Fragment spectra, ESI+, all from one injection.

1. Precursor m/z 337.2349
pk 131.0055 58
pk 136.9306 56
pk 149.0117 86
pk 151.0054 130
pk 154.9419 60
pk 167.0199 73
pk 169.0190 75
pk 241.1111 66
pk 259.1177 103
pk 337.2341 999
Tentative composition C18H34NaO4+. A better scan would help confirm this. RT = 380 s

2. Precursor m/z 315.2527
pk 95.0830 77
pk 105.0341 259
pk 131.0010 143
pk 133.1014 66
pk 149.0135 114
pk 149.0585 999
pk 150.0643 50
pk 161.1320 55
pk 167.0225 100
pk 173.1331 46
Composition C18H35O4+; not identified further. A better scan would help confirm this. RT = 381 s

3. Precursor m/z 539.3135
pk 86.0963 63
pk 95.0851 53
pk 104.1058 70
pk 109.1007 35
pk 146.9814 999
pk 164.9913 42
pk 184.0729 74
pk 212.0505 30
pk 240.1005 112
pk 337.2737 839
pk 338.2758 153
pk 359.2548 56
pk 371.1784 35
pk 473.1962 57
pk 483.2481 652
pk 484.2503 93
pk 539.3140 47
Mass differences fit C4H8 to 483.2481. By mass alone: 95.0851 C7H11+, 86.0963 C5H12N+. RT = 404 s

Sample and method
Source given for the study: food metagenome
Mass spectrometer: maXis
Extract: ethanol
Material: food and beverage
Method: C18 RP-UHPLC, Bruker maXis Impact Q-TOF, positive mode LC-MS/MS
Dataset: Global Foodomics dataset 3500
